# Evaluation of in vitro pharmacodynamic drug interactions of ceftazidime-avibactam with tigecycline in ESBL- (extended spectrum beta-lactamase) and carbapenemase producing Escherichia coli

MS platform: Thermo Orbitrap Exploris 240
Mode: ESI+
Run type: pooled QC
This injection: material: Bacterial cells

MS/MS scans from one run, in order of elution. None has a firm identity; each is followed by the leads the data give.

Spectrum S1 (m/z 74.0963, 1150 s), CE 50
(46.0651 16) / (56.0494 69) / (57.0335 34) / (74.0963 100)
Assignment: C4H12N+; most likely C4H11N as [M+H]+. No structure assigned. The spectrum may be mixed.

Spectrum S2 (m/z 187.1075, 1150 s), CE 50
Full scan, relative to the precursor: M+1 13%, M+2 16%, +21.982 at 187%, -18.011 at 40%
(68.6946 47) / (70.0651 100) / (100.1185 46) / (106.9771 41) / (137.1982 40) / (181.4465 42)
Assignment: C8H15N2O3+; most likely C8H14N2O3 as [M+H]+. No structure assigned. Much of the strong signal is not assigned to this ion.

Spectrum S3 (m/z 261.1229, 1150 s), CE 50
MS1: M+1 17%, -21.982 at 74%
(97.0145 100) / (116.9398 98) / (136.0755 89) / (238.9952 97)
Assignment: The ion is C14H17N2O3+. This scan alone may not settle the call. Much of the strong signal is not assigned to this ion.

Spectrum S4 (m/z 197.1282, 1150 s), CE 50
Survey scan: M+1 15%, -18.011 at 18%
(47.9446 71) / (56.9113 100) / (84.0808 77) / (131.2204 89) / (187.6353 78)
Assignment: Ion formula probably C10H17N2O2+. Much of the strong signal is not assigned to this ion.

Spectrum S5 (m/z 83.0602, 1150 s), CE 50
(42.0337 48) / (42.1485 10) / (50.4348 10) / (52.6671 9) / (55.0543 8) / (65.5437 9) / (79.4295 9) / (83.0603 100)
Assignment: The ion is C4H7N2+.

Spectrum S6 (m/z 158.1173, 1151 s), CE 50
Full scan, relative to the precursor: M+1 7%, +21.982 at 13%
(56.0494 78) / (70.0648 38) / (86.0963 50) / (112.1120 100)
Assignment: C8H16NO2+; most likely C8H15NO2 as [M+H]+. No structure assigned. Class: Carboxylic acids and derivatives. (p = 0.86).
Assigned peaks: 56.0494 = C3H6N+; 70.0648 = C4H8N+ (C4H8O2 lost); 86.0963 = C5H12N+ (C3H4O2 lost); 112.1120 = C7H14N+ (CH2O2 lost)

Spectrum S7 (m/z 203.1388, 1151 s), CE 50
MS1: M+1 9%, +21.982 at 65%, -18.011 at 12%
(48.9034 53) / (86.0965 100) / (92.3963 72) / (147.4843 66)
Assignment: The ion is C9H19N2O3+. This scan alone may not settle the call. Much of the strong signal is not assigned to this ion.

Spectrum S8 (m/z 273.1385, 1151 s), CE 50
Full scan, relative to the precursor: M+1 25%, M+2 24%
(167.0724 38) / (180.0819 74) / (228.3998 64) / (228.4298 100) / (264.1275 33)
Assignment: Ion formula probably C19H17N2+. This scan alone may not settle the call. Much of the strong signal is not assigned to this ion.

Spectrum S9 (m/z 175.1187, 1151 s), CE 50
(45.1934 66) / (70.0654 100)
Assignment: C6H15N4O2+; most likely C6H14N4O2 as [M+H]+. No structure assigned. This scan alone may not settle the call. (p = 0.78) The spectrum may be mixed.
Candidates for C6H14N4O2 [M+H]+, with the chance of each: Arginine, NC(N)=NCCCC(N)C(=O)O 33%; not listed 67%
Assigned peaks: 70.0654 = C4H8N+

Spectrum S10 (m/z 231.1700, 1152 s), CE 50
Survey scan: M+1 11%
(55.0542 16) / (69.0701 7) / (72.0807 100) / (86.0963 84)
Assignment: Tentatively ValylIsoleucine, CCC(C)C(NC(=O)C(N)C(C)C)C(=O)O or a related isomer (C11H22N2O3, [M+H]+). Class: Carboxylic acids and derivatives. (p = 0.55).
Assigned peaks: 55.0542 = C4H7+; 69.0701 = C5H9+; 72.0807 = C4H10N+; 86.0963 = C5H12N+

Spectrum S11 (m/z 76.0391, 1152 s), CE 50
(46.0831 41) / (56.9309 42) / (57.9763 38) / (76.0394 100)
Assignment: Ion formula probably C2H6NO2+. This scan alone may not settle the call. Much of the strong signal is not assigned to this ion.

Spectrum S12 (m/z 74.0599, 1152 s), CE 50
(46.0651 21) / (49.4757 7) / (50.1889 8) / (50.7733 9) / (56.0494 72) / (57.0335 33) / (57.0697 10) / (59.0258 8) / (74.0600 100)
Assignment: C3H8NO+; most likely C3H7NO as [M+H]+. No structure assigned. (p = 0.88) The spectrum may be mixed.
Candidates for C3H7NO [M+H]+, with the chance of each: Aminoacetone, CC(=O)CN 39%; Propanamide, CCC(N)=O 9%; 2-aminoprop-2-en-1-ol, C=C(N)CO 3%; not listed 49%
Assigned peaks: 46.0651 = C2H8N+ (CO lost); 56.0494 = C3H6N+ (H2O lost); 57.0335 = C3H5O+ (NH3 lost); 74.0600 = precursor

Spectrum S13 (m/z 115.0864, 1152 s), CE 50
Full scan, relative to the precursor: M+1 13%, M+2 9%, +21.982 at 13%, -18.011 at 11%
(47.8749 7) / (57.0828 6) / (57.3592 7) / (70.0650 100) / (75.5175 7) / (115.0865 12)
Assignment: The ion is C5H11N2O+. Class: Carboxylic acids and derivatives. This scan alone may not settle the call. (p = 0.98).
Candidates, with the chance of each: Ornithine, NCCCC(N)C(=O)O as [M+H-H2O]+ 30%; prolinamide, NC(=O)C1CCCN1 as [M+H]+ 8%; 3-aminopiperidin-2-one, NC1CCCNC1=O as [M+H]+ 4%; not listed 58%
Assigned peaks: 70.0650 = C4H8N+ (CH3NO lost); 115.0865 = precursor

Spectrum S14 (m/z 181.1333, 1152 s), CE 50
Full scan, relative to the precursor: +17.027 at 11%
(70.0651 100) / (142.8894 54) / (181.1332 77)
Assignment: The ion is C10H17N2O+. This scan alone may not settle the call. (p = 0.97).
Assigned peaks: 70.0651 = C4H8N+; 181.1332 = precursor

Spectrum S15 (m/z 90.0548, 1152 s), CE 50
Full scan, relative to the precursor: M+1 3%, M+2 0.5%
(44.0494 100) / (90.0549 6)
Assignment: C3H8NO2+; most likely C3H7NO2 as [M+H]+. No structure assigned. This scan alone may not settle the call. (p = 0.71).
Candidates for C3H7NO2 [M+H]+, with the chance of each: Alanine, CC(N)C(=O)O 31%; not listed 69%
Assigned peaks: 44.0494 = C2H6N+ (CH2O2 lost); 90.0549 = precursor

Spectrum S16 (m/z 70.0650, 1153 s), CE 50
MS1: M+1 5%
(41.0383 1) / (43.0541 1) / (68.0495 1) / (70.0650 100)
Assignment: The ion is C4H8N+. (p = 0.99).
Assigned peaks: 41.0383 = C3H5+ (CH3N lost); 43.0541 = C3H7+ (HCN lost); 70.0650 = precursor

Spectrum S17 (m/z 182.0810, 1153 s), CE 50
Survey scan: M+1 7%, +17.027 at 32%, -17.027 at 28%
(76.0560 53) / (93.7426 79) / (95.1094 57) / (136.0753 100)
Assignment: C9H12NO3+; most likely C9H11NO3 as [M+H]+. No structure assigned. Much of the strong signal is not assigned to this ion.

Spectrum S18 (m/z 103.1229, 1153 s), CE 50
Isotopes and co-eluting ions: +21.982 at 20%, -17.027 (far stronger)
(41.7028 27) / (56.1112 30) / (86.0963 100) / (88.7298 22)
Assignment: [M+H]+ of C5H14N2, probably Cadaverine, NCCCCCN. Class: Organonitrogen compounds. This scan alone may not settle the call. (p = 0.85).
Candidates for C5H14N2 [M+H]+, with the chance of each: Cadaverine, NCCCCCN 85%; not listed 15%
Assigned peaks: 86.0963 = C5H12N+ (NH3 lost)

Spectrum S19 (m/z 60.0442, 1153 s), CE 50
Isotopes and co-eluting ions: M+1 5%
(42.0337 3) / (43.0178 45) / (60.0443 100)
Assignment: The ion is C2H6NO+. Class: Carboximidic acids and derivatives. (p = 1.00).
Assigned peaks: 42.0337 = C2H4N+ (H2O lost); 43.0178 = C2H3O+ (NH3 lost); 60.0443 = precursor

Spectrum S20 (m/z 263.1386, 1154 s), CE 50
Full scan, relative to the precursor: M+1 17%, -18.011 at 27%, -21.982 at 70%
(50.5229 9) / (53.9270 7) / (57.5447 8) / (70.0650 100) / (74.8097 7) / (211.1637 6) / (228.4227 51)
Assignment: Ion formula probably C14H19N2O3+. (p = 0.66).
Assigned peaks: 70.0650 = C4H8N+

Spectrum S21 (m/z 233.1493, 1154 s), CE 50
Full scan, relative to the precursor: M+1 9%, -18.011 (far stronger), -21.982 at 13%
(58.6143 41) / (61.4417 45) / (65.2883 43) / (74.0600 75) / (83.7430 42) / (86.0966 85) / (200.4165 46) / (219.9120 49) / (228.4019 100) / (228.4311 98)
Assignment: The ion is C10H21N2O4+. Much of the strong signal is not assigned to this ion.

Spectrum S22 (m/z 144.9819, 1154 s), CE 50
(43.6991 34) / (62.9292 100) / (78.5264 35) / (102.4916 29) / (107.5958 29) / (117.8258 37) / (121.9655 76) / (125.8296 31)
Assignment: Likely inorganic or metal-containing ion. This scan alone may not settle the call. (p = 0.78)

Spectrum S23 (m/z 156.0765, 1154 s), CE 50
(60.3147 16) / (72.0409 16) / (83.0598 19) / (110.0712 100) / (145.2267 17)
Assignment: C6H10N3O2+; most likely C6H9N3O2 as [M+H]+. No structure assigned. (p = 0.84).
Candidates for C6H9N3O2 [M+H]+, with the chance of each: histidine, NC(Cc1c[nH]cn1)C(=O)O 34%; not listed 66%
Assigned peaks: 83.0598 = C4H7N2+ (C2H3NO2 lost); 110.0712 = C5H8N3+ (CH2O2 lost)

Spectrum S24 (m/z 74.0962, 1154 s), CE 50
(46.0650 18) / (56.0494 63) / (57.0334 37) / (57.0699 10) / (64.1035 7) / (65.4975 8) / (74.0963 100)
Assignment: C4H12N+; most likely C4H11N as [M+H]+. No structure assigned. The spectrum may be mixed.

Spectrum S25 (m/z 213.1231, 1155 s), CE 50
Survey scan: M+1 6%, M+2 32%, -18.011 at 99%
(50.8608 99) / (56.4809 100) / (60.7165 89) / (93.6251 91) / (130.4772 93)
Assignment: Ion formula probably C10H17N2O3+. This scan alone may not settle the call. Much of the strong signal is not assigned to this ion.

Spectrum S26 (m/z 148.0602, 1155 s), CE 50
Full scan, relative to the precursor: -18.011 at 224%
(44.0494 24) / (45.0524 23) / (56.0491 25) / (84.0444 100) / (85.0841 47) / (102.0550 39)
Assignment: [M+H]+ of C5H9NO4; best candidate, uncertain: glutamic acid, NC(CCC(=O)O)C(=O)O. Class: Carboxylic acids and derivatives. (p = 0.61).
Candidates for C5H9NO4 [M+H]+, with the chance of each: glutamic acid, NC(CCC(=O)O)C(=O)O 61%; not listed 39%
Assigned peaks: 44.0494 = C2H6N+; 56.0491 = C3H6N+ (C2H4O4 lost); 84.0444 = C4H6NO+ (CH2O2 + H2O lost); 102.0550 = C4H8NO2+ (CH2O2 lost)

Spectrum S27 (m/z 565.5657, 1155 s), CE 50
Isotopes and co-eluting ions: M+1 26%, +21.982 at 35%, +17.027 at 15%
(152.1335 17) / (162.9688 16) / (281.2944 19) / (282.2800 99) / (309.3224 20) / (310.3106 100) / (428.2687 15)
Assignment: C36H73N2O2+; most likely C36H72N2O2 as [M+H]+. No structure assigned.

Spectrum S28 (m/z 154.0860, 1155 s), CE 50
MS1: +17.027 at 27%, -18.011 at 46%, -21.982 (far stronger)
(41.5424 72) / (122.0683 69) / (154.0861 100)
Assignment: The ion is C8H12NO2+. This scan alone may not settle the call. Much of the strong signal is not assigned to this ion.

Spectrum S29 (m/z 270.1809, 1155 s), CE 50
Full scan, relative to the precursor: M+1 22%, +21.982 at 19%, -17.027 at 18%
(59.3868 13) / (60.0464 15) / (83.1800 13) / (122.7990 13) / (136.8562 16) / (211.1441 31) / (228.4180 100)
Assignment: The ion is C13H24N3O3+. This scan alone may not settle the call. Much of the strong signal is not assigned to this ion.

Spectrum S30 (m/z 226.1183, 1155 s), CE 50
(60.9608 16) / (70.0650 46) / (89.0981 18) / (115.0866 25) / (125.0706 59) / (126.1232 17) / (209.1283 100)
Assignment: The ion is C10H16N3O3+. This ion alone may not settle the call. Much of the strong signal is not assigned to this ion. The spectrum may be mixed.
